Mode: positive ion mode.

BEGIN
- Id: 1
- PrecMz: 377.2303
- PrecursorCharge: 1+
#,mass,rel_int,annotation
1,377.230,1.000,C20H34NaO5+ precursor
2,261.182,0.224,C15H26NaO2+
3,155.107,0.087,C9H15O2+
4,153.091,0.092,C9H13O2+
5,149.096,0.079,C10H13O+
6,139.076,0.077,C8H11O2+
7,137.096,0.110,C9H13O+
8,135.117,0.082,C10H15+
9,133.101,0.097,C10H13+
10,127.112,0.100,C8H15O+
11,127.075,0.084,C7H11O2+
12,125.096,0.183,C8H13O+
13,123.081,0.094,C8H11O+
14,121.101,0.104,C9H13+
15,119.086,0.088,C9H11+
16,109.101,0.158,C8H13+
17,109.065,0.102,C7H9O+
18,107.086,0.183,C8H11+
19,99.044,0.077,C5H7O2+
20,97.101,0.108,C7H13+
21,97.065,0.101,C6H9O+
22,95.086,0.190,C7H11+
23,93.070,0.133,C7H9+
24,83.086,0.102,C6H11+
25,81.070,0.155,C6H9+
26,79.054,0.105,C6H7+
27,69.070,0.116,C5H9+
28,55.055,0.095,C4H7+
END
Ion formula probably C20H34NaO5+. Another ion of the same compound would help confirm this. (p = 0.59). tR 3.7 min.

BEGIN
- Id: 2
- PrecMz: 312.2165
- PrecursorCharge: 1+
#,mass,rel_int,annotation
1,312.217,0.141,C17H30NO4+ precursor
2,141.111,0.020,
3,141.091,0.025,
4,140.107,0.235,C8H14NO+
5,128.144,1.000,C8H18N+
6,123.081,0.051,C8H11O+
7,122.097,0.054,C8H12N+
8,114.128,0.039,
9,109.101,0.026,
10,98.096,0.115,C6H12N+
11,96.081,0.034,
12,95.086,0.051,C7H11+
13,81.070,0.045,C6H9+
14,74.097,0.056,C4H12N+
15,69.070,0.057,C5H9+
16,67.055,0.021,
END
Composition C17H30NO4+; not identified further. A better scan would help confirm this. (p = 0.95). tR 3.9 min.

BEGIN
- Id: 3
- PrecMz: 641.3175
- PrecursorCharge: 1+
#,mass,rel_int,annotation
1,399.211,0.029,
2,398.207,0.127,C22H28N3O4+
3,319.129,0.022,
4,309.116,0.040,
5,308.113,0.236,C15H18NO6+
6,304.174,0.046,
7,303.170,0.242,C17H23N2O3+
8,293.149,0.032,
9,291.134,0.023,
10,290.102,0.065,C15H16NO5+
11,282.135,0.022,
12,280.118,0.117,C14H18NO5+
13,274.131,0.045,
14,273.124,0.025,
15,262.107,0.097,C14H16NO4+
16,244.097,0.044,C14H14NO3+
17,216.102,0.052,C13H14NO2+
18,208.097,0.081,C11H14NO3+
19,207.085,0.028,
20,206.082,0.400,C11H12NO3+
21,181.105,0.095,
22,180.102,1.000,C10H14NO2+
23,166.086,0.026,
24,163.095,0.028,
25,162.091,0.373,C10H12NO+
26,124.076,0.193,C7H10NO+
27,89.060,0.021,
END
Ion formula probably C33H45N4O9+. Another ion of the same compound would help confirm this. (p = 0.62). tR 3.8 min.

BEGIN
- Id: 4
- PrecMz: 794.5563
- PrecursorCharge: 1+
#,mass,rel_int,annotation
1,751.673,0.039,
2,644.452,0.036,
3,406.294,0.157,C24H40NO4+
4,390.272,0.152,
5,389.269,0.717,C24H37O4+
6,372.262,0.188,
7,371.258,1.000,C24H35O3+
8,353.247,0.174,C24H33O2+
9,335.236,0.085,C24H31O+
10,326.256,0.075,
11,325.252,0.538,C23H33O+
12,222.275,0.032,
13,178.099,0.033,
14,164.920,0.036,
15,147.117,0.101,C11H15+
16,119.086,0.036,
END
Ion C48H76NO8+, likely [2M+NH4]+ of C24H36O4; structure open. Likely class: Steroids and steroid derivatives. Another ion of the same compound would help confirm this. (p = 0.81). tR 4.8 min.

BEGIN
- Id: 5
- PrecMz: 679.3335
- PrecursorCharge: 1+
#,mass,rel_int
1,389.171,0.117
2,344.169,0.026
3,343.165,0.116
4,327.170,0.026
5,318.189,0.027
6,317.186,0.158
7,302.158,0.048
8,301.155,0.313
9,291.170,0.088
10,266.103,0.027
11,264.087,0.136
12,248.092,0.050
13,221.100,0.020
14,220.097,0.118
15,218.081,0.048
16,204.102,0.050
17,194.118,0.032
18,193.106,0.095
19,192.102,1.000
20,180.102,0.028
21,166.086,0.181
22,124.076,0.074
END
By mass alone: 124.076 C7H10NO+. Candidate ion formulas, none certain: C36H47N4O9+ (score 0.11, explains 100%). tR 3.7 min.

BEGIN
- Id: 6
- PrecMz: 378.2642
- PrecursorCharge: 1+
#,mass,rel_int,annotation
1,338.108,0.183,
2,337.105,1.000,
3,185.133,0.118,C14H17+
4,171.117,0.082,C13H15+
5,169.101,0.208,C13H13+
6,159.117,0.071,C12H15+
7,157.101,0.122,C12H13+
8,147.081,0.118,C10H11O+
9,145.101,0.234,C11H13+
10,143.086,0.182,C11H11+
11,141.070,0.110,C11H9+
12,133.101,0.131,C10H13+
13,131.086,0.272,C10H11+
14,129.070,0.203,C10H9+
15,121.101,0.131,C9H13+
16,119.086,0.256,C9H11+
17,117.070,0.238,C9H9+
18,109.101,0.118,C8H13+
19,107.086,0.135,C8H11+
20,105.070,0.219,C8H9+
21,97.065,0.094,C6H9O+
22,95.086,0.177,C7H11+
23,93.070,0.210,C7H9+
24,91.054,0.241,C7H7+
25,81.070,0.195,C6H9+
26,79.054,0.189,C6H7+
27,69.070,0.104,C5H9+
28,67.055,0.184,C5H7+
END
Ion C22H36NO4+, likely [M+NH4]+ of C22H32O4; structure open. (p = 0.98). tR 5.1 min.

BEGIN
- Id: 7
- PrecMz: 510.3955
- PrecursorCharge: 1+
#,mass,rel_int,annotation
1,510.396,1.000,C33H52NO3+ precursor
2,494.389,0.025,
3,493.387,0.257,
4,492.384,0.588,C33H50NO2+ loss of H2O
5,492.348,0.021,
6,465.813,0.016,
7,441.337,0.022,
8,439.322,0.023,
9,223.170,0.017,
10,217.122,0.016,
11,189.164,0.017,
12,165.091,0.035,C10H13O2+
13,163.148,0.018,
14,159.117,0.019,
15,151.075,0.023,
16,147.117,0.016,
17,147.080,0.017,
18,145.101,0.023,
19,135.117,0.016,
20,133.102,0.025,C10H13+
21,125.097,0.017,
22,121.101,0.020,
23,109.101,0.028,C8H13+
24,95.086,0.027,C7H11+
25,93.070,0.019,
26,91.890,0.019,
27,89.060,0.030,
28,81.070,0.043,C6H9+
END
Ion formula probably C33H52NO3+. (p = 0.51). tR 5.0 min.

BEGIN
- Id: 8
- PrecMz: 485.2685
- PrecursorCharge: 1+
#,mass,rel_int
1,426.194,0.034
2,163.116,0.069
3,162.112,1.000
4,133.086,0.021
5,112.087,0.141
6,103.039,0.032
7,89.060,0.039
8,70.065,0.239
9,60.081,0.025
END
By mass alone: 162.112 C7H16NO3+, 112.087 C5H10N3+, 70.065 C4H8N+. Possible markers: 70.065 (proline immonium). Candidate ion formulas, none certain: C24H41N2O6S+ (score 0.26, explains 91%). tR 4.4 min.

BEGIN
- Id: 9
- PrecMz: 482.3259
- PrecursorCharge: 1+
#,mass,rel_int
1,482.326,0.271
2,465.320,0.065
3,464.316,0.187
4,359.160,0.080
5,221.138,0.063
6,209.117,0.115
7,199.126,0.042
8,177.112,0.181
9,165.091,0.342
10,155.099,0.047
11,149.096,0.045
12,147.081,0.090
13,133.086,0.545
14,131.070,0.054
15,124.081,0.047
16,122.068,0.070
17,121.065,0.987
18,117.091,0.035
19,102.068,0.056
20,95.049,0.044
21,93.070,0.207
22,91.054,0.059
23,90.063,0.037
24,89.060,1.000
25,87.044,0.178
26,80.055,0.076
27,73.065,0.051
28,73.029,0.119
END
Mass differences fit H2O to 464.316. By mass alone: 133.086 C6H13O3+, 131.070 C6H11O3+, 121.065 C8H9O+, 93.070 C7H9+, 91.054 C7H7+, 89.060 C4H9O2+, 87.044 C4H7O2+, 73.065 C4H9O+, 73.029 C3H5O2+. Possible markers: 133.086 (polyethylene glycol unit), 89.060 (polyethylene glycol unit). Candidate ion formulas, none certain: C23H49NO7P+ (score 0.24, explains 87%). tR 3.8 min.

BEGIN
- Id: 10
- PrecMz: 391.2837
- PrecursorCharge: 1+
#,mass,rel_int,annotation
1,358.282,0.162,
2,357.279,1.000,
3,339.268,0.169,
4,321.258,0.123,
5,247.169,0.062,C16H23O2+
6,243.211,0.103,C18H27+
7,229.195,0.092,C17H25+
8,221.154,0.064,C14H21O2+
9,215.179,0.137,C16H23+
10,203.180,0.068,C15H23+
11,201.164,0.076,C15H21+
12,195.138,0.132,C12H19O2+
13,189.164,0.102,C14H21+
14,181.123,0.067,C11H17O2+
15,175.148,0.130,C13H19+
16,161.132,0.123,C12H17+
17,149.133,0.123,C11H17+
18,149.023,0.217,C8H5O3+
19,147.117,0.134,C11H15+
20,135.117,0.174,C10H15+
21,133.101,0.098,C10H13+
22,121.101,0.121,C9H13+
23,119.086,0.068,C9H11+
24,109.101,0.088,C8H13+
25,107.086,0.136,C8H11+
26,95.086,0.132,C7H11+
27,93.070,0.065,C7H9+
28,81.070,0.184,C6H9+
END
Ion C24H39O4+, likely [M+H]+ of C24H38O4; structure open. (p = 0.74). tR 4.2 min.

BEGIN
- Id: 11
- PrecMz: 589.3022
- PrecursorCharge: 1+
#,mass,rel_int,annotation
1,589.302,0.123,C33H41N4O6+ precursor
2,467.241,0.087,
3,466.232,0.406,
4,465.224,0.625,
5,464.218,0.933,C26H30N3O5+
6,447.215,0.076,
7,422.239,0.065,
8,421.236,0.192,C25H31N3O3+•
9,407.216,0.123,
10,406.212,0.448,C24H28N3O3+
11,405.205,0.175,C24H27N3O3+•
12,393.200,0.078,
13,392.197,0.204,C23H26N3O3+
14,349.210,0.204,
15,348.207,0.778,C22H26N3O+
16,347.195,0.254,
17,346.191,1.000,C22H24N3O+
18,343.165,0.639,C19H23N2O4+
19,334.187,0.091,
20,333.184,0.502,C21H23N3O+•
21,301.155,0.186,C17H21N2O3+
22,300.143,0.055,
23,299.139,0.373,C17H19N2O3+
24,297.124,0.072,C17H17N2O3+
25,253.134,0.057,C16H17N2O+
26,211.123,0.057,C14H15N2+
27,180.102,0.056,C10H14NO2+
28,121.089,0.071,
END
Ion C33H41N4O6+, likely [M+H]+ of C33H40N4O6; structure open. Likely class: Tetrapyrroles and derivatives. (p = 0.84). tR 3.7 min.
Possible structures for C33H40N4O6 [M+H]+ (probability): CC=C1C(=CC2=NC(=Cc3[nH]c(CC4NC(=O)C(CC)=C4C)c(C)c3CCC(=O)O)C(CCC(=O)O)=C2C)NC(=O)C1C (in silico) (0.13) | other (0.87)

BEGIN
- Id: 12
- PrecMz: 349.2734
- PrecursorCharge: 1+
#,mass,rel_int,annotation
1,349.273,0.048,C22H37O3+ precursor
2,332.267,0.303,
3,331.263,1.000,C22H35O2+ loss of H2O
4,304.272,0.062,
5,303.268,0.316,C21H35O+ loss of CH2O2
6,191.143,0.037,
7,179.143,0.042,C12H19O+
8,175.148,0.042,C13H19+
9,173.133,0.038,
10,165.128,0.039,
11,163.148,0.040,C12H19+
12,161.132,0.030,
13,147.117,0.042,C11H15+
14,135.081,0.050,C9H11O+
15,133.102,0.070,C10H13+
16,133.086,0.033,
17,119.086,0.050,C9H11+
18,111.117,0.035,
19,109.101,0.044,C8H13+
20,107.086,0.073,C8H11+
21,105.070,0.029,
22,99.081,0.039,
23,95.086,0.081,C7H11+
24,93.070,0.049,C7H9+
25,89.060,0.050,
26,81.070,0.042,C6H9+
27,69.070,0.039,
28,55.055,0.030,
END
Ion C22H37O3+, likely [M+H]+ of C22H36O3; structure open. (p = 0.82). tR 5.1 min.

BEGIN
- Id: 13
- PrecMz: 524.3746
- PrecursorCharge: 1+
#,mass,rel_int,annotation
1,524.375,1.000,C33H50NO4+ precursor
2,508.371,0.043,
3,507.368,0.251,
4,506.364,0.754,C33H48NO3+ loss of H2O
5,506.327,0.039,
6,474.066,0.024,
7,199.148,0.027,
8,188.118,0.024,
9,180.102,0.027,
10,173.133,0.036,C13H17+
11,165.091,0.039,C10H13O2+
12,160.849,0.020,
13,160.168,0.021,
14,147.081,0.027,
15,135.117,0.027,
16,133.101,0.051,C10H13+
17,123.117,0.026,
18,123.080,0.028,
19,109.101,0.037,C8H13+
20,107.086,0.055,C8H11+
21,99.080,0.023,
22,96.034,0.020,
23,95.086,0.040,C7H11+
24,93.070,0.021,
25,91.889,0.027,
26,89.060,0.043,
27,81.070,0.079,C6H9+
28,67.055,0.021,
END
Ion formula probably C33H50NO4+. (p = 0.51). tR 4.4 min.

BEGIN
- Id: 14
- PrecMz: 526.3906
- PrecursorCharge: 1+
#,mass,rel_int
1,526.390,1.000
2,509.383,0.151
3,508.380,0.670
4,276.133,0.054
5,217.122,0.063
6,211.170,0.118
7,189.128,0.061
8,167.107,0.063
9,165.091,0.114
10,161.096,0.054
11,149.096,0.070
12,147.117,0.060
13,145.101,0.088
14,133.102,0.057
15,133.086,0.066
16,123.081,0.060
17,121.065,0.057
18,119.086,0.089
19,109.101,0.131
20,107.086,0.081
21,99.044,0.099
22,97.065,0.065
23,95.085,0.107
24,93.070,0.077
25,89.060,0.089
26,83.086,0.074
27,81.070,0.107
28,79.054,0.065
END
Mass differences fit H2O to 508.380. Candidate ion formulas, none certain: C33H52NO4+ (score 0.90, explains 94%). If C33H52NO4+: fragments: 508.380 C33H50NO3+, 217.122 C14H17O2+, 211.170 C13H23O2+, 189.128 C13H17O+, 167.107 C10H15O2+, 165.091 C10H13O2+, 161.096 C11H13O+, 149.096 C10H13O+, 147.117 C11H15+, 145.101 C11H13+, 133.102 C10H13+, 123.081 C8H11O+, 121.065 C8H9O+, 119.086 C9H11+, 109.101 C8H13+, 107.086 C8H11+, 99.044 C5H7O2+, 97.065 C6H9O+, 95.085 C7H11+, 93.070 C7H9+, 83.086 C6H11+, 81.070 C6H9+, 79.054 C6H7+. tR 4.6 min.

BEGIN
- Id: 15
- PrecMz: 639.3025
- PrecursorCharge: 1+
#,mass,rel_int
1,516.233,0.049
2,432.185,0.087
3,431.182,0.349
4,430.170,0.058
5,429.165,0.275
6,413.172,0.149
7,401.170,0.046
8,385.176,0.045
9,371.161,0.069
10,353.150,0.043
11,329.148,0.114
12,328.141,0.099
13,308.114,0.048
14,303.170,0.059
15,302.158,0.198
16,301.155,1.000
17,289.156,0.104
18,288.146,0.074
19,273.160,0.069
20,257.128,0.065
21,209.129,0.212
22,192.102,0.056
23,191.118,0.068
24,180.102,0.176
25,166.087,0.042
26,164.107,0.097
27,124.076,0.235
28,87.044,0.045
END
By mass alone: 164.107 C10H14NO+, 124.076 C7H10NO+. tR 3.9 min.

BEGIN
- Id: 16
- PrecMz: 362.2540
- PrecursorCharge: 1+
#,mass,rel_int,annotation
1,347.277,0.160,
2,346.274,1.000,
3,309.206,0.138,C18H29O4+ loss of 2 H2O + NH3
4,291.195,0.356,C18H27O3+ loss of H9NO3
5,209.117,0.123,
6,193.123,0.239,C12H17O2+
7,165.091,0.153,C10H13O2+
8,155.107,0.195,C9H15O2+
9,149.096,0.118,C10H13O+
10,147.117,0.095,C11H15+
11,139.112,0.099,C9H15O+
12,125.096,0.210,C8H13O+
13,121.101,0.109,C9H13+
14,119.086,0.098,C9H11+
15,111.081,0.095,C7H11O+
16,109.101,0.142,C8H13+
17,107.086,0.130,C8H11+
18,99.080,0.161,C6H11O+
19,97.101,0.129,C7H13+
20,95.086,0.214,C7H11+
21,95.049,0.093,C6H7O+
22,93.070,0.151,C7H9+
23,85.065,0.093,C5H9O+
24,83.086,0.105,C6H11+
25,81.070,0.177,C6H9+
26,72.081,0.112,
27,71.086,0.178,C5H11+
28,67.055,0.121,C5H7+
END
Ion C18H36NO6+, likely [M+NH4]+ of C18H32O6; structure open. (p = 0.95). tR 4.1 min.

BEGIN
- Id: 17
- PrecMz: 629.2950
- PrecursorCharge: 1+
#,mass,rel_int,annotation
1,610.223,0.091,
2,531.051,0.075,
3,452.230,0.076,C27H31N3NaO2+
4,381.142,0.231,
5,329.147,0.300,C16H22N2NaO4+
6,327.131,0.254,
7,325.152,0.185,
8,314.156,0.188,
9,313.152,1.000,C16H22N2NaO3+
10,285.165,0.067,C22H21+
11,255.298,0.080,
12,226.109,0.063,C11H16NO4+
13,207.138,0.066,C13H19O2+
14,202.084,0.436,C10H13NNaO2+
15,181.077,0.067,
16,180.102,0.196,C10H14NO2+
17,177.112,0.074,
18,143.107,0.082,C8H15O2+
19,133.086,0.134,
20,132.042,0.106,C6H7NNaO+
21,107.086,0.072,C8H11+
22,104.917,0.066,
23,99.044,0.066,C5H7O2+
24,95.085,0.115,C7H11+
25,93.070,0.111,C7H9+
26,89.060,0.255,
27,87.044,0.079,C4H7O2+
28,73.029,0.145,C3H5O2+
END
Ion C33H42N4NaO7+, likely [M+Na]+ of C33H42N4O7; structure open. (p = 0.85). tR 3.9 min.

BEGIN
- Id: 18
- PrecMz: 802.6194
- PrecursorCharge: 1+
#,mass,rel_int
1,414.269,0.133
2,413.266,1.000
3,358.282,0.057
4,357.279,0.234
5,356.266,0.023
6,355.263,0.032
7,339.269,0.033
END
Composition C48H84NO8+; not identified further. Another ion of the same compound would help confirm this. tR 5.0 min.

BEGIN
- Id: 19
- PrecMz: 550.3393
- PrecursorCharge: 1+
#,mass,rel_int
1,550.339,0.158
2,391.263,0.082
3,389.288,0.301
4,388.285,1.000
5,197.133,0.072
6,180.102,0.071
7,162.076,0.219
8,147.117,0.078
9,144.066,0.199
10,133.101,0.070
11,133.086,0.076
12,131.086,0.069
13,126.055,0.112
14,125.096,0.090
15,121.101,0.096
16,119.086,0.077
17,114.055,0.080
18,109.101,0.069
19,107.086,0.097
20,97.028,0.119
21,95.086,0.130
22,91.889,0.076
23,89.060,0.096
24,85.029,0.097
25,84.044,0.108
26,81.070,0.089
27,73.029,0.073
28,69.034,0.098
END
By mass alone: 162.076 C6H12NO4+, 147.117 C11H15+, 144.066 C6H10NO3+, 133.101 C10H13+, 133.086 C6H13O3+, 131.086 C10H11+, 126.055 C6H8NO2+, 125.096 C8H13O+, 121.101 C9H13+, 119.086 C9H11+, 114.055 C5H8NO2+, 109.101 C8H13+, 107.086 C8H11+, 97.028 C5H5O2+, 95.086 C7H11+, 89.060 C4H9O2+, 85.029 C4H5O2+, 84.044 C4H6NO+, 81.070 C6H9+, 73.029 C3H5O2+, 69.034 C4H5O+. Candidate ion formulas, none certain: C27H52NO8S+ (score 0.25, explains 96%). tR 3.8 min.

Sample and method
Sample origin: Homo sapiens
Instrument: Q Exactive
Study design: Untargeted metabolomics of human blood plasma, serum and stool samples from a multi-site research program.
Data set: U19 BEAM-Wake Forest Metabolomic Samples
Tags: Serum, Plasma, Fecal
Accession: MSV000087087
